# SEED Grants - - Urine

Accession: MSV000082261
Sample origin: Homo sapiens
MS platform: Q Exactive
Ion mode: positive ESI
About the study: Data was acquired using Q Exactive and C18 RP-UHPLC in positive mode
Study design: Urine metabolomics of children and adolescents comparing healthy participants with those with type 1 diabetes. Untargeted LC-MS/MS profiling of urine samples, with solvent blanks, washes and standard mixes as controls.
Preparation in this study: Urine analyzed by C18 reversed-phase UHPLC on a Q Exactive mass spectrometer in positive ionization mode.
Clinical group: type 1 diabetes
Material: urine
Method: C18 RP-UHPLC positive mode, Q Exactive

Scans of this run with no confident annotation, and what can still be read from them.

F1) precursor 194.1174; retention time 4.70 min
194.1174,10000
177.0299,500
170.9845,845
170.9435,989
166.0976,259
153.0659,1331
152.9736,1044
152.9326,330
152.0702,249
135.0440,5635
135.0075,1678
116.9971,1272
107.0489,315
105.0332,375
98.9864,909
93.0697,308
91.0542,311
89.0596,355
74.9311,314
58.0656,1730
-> Losses from the precursor: C3H9N to 135.0440. Assigned ions: 135.0440 C8H7O2+, 107.0489 C7H7O+, 105.0332 C7H5O+, 58.0656 C3H8N+. Composition C11H16NO2+; not identified further.

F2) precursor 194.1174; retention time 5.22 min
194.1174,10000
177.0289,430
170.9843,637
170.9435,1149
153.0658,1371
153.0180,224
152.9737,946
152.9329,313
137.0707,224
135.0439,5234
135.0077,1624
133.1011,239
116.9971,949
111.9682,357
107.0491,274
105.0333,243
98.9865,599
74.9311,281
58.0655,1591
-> Losses from the precursor: C3H9N to 135.0439. Fragments: 135.0439 C8H7O2+, 107.0491 C7H7O+, 105.0333 C7H5O+, 58.0655 C3H8N+. Composition C11H16NO2+; not identified further.

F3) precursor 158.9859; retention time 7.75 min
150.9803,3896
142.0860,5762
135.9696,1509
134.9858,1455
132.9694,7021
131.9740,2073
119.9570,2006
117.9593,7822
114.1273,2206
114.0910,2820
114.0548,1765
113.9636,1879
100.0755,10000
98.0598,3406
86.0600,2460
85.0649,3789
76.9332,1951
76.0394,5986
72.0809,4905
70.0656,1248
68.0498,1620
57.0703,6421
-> Reads as inorganic or metal-containing ion. A better scan would help confirm this. (p = 0.77)

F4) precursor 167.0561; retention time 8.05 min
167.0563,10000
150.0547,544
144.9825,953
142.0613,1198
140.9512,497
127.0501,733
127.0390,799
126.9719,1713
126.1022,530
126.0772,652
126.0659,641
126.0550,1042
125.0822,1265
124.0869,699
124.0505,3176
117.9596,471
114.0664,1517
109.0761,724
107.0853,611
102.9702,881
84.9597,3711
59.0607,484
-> Losses from the precursor: HNCO to 124.0505. Fragments: 127.0501 C5H7N2O2+, 124.0505 C5H6N3O+. C6H7N4O2+; most likely C6H6N4O2 as [M+H]+. No structure assigned.

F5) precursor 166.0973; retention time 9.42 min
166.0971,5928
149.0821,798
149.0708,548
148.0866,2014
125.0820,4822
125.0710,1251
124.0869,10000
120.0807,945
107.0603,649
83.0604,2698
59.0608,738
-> Losses from the precursor: H2O to 148.0866, C2H2O to 124.0869. C8H12N3O+; most likely C8H11N3O as [M+H]+. No structure assigned. (p = 0.88).
Candidates for C8H11N3O [M+H]+, with the chance of each: N-(2,5-dimethylpyrimidin-4-yl)acetamide, CC(=O)Nc1nc(C)ncc1C (in silico), p=9%; CC(=O)Nc1cnc(C)nc1C (in silico), p=4%; CC(=O)Nc1nc(C)cnc1C (in silico), p=4%; none of these, p=83%
